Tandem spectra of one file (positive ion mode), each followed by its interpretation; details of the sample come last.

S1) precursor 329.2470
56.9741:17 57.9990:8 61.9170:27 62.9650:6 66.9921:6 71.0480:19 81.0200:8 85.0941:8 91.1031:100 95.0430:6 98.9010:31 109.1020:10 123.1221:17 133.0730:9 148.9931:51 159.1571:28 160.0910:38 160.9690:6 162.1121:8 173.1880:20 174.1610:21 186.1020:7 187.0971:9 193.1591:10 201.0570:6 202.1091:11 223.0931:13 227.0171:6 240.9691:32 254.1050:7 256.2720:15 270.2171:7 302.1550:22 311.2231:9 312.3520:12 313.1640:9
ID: Not annotated. Retention time: 18.4 min.

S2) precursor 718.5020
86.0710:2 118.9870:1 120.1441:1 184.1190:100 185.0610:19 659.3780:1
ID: Best ion formula, uncertain: C38H73NO9P+. A better scan would help confirm this. Some main peaks are unassigned, so the spectrum may be mixed. Retention time: 18.4 min.

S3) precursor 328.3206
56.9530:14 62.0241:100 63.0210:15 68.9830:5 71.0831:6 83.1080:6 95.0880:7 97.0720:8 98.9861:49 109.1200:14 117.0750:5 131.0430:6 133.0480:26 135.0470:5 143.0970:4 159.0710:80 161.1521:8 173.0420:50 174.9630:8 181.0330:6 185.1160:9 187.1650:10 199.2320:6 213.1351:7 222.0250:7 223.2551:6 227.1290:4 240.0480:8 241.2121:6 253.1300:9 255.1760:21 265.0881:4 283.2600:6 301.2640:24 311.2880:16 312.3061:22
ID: Best ion formula, uncertain: C20H42NO2+. Some main peaks are unassigned, so the spectrum may be mixed. Retention time: 18.4 min.

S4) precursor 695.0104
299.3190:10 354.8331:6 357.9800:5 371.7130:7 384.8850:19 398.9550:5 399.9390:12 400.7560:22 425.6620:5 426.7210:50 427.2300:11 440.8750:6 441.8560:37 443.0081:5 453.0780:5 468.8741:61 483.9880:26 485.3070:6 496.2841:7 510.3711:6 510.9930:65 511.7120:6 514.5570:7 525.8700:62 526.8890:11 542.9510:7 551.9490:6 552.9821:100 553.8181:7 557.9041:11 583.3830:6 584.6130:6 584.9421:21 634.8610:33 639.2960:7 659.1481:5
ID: Reads as inorganic or metal-containing ion. Estimated probability 0.65. Retention time: 18.4 min.

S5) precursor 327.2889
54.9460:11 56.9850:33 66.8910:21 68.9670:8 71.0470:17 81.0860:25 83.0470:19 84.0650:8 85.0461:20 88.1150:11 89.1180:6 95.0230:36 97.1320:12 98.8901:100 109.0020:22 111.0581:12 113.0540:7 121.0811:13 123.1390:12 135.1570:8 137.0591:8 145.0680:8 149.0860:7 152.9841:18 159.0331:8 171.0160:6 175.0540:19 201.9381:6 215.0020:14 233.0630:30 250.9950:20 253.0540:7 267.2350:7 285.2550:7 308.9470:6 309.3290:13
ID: Best ion formula, uncertain: C20H39O3+. A better scan would help confirm this. Retention time: 18.4 min.

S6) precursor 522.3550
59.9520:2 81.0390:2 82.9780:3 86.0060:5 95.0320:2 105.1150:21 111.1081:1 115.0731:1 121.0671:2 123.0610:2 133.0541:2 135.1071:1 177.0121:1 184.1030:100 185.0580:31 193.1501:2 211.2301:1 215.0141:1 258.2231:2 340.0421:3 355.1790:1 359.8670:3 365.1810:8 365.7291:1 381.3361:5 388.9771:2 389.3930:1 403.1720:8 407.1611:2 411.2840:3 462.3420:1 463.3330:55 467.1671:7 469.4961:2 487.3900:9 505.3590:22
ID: Composition C26H53NO7P+; not identified further. A better scan would help confirm this. Some main peaks are unassigned, so the spectrum may be mixed. Retention time: 18.4 min.

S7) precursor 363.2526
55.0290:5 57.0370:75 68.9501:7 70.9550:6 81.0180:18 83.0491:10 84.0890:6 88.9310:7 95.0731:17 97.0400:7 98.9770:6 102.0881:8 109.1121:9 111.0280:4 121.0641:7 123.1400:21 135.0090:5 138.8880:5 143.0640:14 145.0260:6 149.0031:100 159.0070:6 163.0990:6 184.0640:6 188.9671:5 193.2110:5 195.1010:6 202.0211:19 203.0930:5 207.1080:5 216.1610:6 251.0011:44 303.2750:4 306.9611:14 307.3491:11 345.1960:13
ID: Best ion formula, uncertain: C22H35O4+. Some main peaks are unassigned, so the spectrum may be mixed. Retention time: 18.5 min.

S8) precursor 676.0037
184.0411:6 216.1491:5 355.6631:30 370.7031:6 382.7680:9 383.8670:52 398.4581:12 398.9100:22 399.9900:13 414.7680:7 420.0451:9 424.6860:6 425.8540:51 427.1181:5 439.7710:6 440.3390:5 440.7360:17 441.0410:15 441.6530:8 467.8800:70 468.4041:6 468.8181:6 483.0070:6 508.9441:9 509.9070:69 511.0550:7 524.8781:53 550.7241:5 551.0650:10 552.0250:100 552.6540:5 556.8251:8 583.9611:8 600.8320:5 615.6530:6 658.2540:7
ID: Reads as inorganic or metal-containing ion. Estimated probability 0.65. Retention time: 18.4 min.

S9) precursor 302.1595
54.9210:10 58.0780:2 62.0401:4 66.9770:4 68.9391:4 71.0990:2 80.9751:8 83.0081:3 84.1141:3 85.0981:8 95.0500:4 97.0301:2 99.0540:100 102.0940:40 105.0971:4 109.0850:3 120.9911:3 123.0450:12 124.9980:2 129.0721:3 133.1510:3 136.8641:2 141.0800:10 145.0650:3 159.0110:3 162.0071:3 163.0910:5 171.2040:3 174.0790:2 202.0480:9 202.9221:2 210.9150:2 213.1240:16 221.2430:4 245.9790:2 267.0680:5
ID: Best ion formula, uncertain: C14H24NO6+. A better scan would help confirm this. Retention time: 18.4 min.

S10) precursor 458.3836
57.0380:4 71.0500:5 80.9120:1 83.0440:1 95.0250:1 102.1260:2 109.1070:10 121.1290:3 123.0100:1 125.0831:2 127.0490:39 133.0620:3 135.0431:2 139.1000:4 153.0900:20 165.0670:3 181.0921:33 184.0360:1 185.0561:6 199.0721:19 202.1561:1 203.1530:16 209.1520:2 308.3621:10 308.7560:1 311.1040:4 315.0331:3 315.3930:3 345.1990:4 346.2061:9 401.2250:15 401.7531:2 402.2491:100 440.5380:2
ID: Best ion formula, uncertain: C26H52NO5+. A better scan would help confirm this. Some main peaks are unassigned, so the spectrum may be mixed. Retention time: 18.4 min.

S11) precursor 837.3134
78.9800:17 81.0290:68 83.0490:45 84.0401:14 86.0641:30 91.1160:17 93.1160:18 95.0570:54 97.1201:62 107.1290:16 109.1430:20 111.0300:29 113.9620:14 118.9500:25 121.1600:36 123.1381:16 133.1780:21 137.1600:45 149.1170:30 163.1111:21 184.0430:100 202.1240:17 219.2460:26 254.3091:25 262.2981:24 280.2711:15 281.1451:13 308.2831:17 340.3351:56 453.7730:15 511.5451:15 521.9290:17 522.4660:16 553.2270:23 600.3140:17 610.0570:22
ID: No annotation. Retention time: 18.4 min.

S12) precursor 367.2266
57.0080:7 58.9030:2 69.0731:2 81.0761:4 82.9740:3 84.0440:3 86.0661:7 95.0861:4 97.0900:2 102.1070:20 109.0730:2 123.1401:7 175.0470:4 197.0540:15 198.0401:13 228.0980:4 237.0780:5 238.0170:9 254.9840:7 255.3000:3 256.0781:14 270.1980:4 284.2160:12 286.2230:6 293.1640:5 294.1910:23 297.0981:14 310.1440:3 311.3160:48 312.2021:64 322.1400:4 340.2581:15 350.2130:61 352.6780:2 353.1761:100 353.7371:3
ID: Composition C24H31O3+; not identified further. A better scan would help confirm this. Some main peaks are unassigned, so the spectrum may be mixed. Retention time: 18.4 min.

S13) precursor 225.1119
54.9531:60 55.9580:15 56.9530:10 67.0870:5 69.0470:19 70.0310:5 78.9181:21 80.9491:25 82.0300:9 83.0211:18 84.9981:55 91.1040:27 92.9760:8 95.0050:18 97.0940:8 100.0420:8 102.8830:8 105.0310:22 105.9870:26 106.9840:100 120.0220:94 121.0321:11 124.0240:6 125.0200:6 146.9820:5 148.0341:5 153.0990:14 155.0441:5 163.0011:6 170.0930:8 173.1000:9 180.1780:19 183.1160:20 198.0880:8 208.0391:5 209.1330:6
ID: Composition C12H17O4+; not identified further. A better scan would help confirm this. Some main peaks are unassigned, so the spectrum may be mixed. Retention time: 18.4 min.

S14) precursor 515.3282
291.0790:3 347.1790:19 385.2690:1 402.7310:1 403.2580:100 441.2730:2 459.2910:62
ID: Best ion formula, uncertain: C31H48O4P+. A better scan would help confirm this. Retention time: 18.4 min.

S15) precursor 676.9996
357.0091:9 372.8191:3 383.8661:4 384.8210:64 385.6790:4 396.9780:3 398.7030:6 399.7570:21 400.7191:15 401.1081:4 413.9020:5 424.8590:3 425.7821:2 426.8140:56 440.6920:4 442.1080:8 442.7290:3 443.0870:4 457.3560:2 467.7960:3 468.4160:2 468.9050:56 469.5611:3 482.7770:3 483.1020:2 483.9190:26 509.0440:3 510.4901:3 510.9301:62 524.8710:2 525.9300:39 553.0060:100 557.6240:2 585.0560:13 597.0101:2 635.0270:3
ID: Reads as inorganic or metal-containing ion. Estimated probability 0.65. Retention time: 18.4 min.

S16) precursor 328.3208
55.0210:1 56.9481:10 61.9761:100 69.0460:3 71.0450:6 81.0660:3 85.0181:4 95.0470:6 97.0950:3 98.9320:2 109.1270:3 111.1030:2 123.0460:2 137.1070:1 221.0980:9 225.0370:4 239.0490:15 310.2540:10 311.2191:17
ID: Best ion formula, uncertain: C20H42NO2+. Some main peaks are unassigned, so the spectrum may be mixed. Retention time: 18.4 min.

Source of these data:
Organism: Homo sapiens
Mass spectrometer: Orbitrap Eclipse
Study design: Lipidomics of NIST SRM 1950 reference plasma was used to test a capillary LC/nanoelectrospray method on an Orbitrap Tribrid instrument. MS/MS acquisition in the Orbitrap analyzer was compared with acquisition in the quadrupole linear ion trap (QLT), each in triplicate.
Preparation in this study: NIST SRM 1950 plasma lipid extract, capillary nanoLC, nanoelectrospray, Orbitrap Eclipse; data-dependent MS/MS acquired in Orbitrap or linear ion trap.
Method: MS/MS in quadrupole linear ion trap
Material: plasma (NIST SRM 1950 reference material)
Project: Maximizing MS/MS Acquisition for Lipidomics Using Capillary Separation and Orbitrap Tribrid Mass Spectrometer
